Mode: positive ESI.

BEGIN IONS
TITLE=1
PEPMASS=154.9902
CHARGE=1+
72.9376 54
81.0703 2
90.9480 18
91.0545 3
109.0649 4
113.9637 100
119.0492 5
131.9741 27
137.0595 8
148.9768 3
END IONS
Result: Reads as inorganic or metal-containing ion. (p = 0.80). It comes off at 3.2 min.

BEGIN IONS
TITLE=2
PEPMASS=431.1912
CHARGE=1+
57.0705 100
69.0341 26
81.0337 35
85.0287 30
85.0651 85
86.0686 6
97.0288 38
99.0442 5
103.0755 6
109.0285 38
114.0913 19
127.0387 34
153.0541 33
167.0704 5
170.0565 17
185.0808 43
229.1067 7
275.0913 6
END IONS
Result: Low-mass fragments fit 170.0565 C6H8N3O3+, 114.0913 C6H12NO+, 109.0285 C6H5O2+, 103.0755 C5H11O2+, 97.0288 C5H5O2+, 85.0651 C5H9O+, 85.0287 C4H5O2+, 81.0337 C5H5O+, 69.0341 C4H5O+, 57.0705 C4H9+. It comes off at 3.3 min.

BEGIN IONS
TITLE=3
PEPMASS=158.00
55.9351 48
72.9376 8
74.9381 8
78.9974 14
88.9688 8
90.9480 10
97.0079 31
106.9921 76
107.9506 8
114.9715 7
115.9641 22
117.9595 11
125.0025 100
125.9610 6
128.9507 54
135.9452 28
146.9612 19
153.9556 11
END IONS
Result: Reads as inorganic or metal-containing ion. (p = 0.80). It comes off at 3.2 min.

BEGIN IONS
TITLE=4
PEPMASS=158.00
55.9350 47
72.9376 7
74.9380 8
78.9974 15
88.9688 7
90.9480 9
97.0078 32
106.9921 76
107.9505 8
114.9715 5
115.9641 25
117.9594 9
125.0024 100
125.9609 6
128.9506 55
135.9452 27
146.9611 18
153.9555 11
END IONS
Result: Reads as inorganic or metal-containing ion. (p = 0.80). It comes off at 3.3 min.

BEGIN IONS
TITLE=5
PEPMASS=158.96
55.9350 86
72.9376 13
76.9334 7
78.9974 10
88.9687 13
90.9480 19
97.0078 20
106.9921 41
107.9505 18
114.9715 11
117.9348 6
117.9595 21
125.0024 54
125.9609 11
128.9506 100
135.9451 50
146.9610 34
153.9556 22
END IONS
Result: Reads as inorganic or metal-containing ion. (p = 0.80). It comes off at 3.3 min.

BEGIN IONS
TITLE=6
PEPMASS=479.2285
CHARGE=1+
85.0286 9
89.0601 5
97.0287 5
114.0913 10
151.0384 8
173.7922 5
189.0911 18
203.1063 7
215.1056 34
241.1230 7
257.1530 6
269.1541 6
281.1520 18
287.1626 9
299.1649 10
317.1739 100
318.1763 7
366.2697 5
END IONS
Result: Low-mass fragments fit 114.0913 C6H12NO+, 97.0287 C5H5O2+, 85.0286 C4H5O2+. It comes off at 3.2 min.

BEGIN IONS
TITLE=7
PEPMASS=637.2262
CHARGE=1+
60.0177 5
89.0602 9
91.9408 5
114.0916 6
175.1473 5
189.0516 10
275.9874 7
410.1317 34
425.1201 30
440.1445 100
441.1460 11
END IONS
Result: Low-mass fragments fit 114.0916 C6H12NO+, 89.0602 C4H9O2+. It comes off at 3.2 min.

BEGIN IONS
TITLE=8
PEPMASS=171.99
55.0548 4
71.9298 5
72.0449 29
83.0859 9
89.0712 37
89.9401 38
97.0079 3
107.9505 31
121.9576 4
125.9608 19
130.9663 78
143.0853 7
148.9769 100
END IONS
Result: Reads as inorganic or metal-containing ion. (p = 0.80). It comes off at 3.3 min.

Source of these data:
Organism: Euphorbiaceae
Instrument: Q-Exactive Plus
Preparation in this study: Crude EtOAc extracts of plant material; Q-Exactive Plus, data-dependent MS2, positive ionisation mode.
Extract: ethyl acetate
Material: plant crude extract
Setting: New Caledonia
Method: Q-Exactive Plus, ddMS2, positive mode
Project: New Caledonian Euphorbiaceae part1
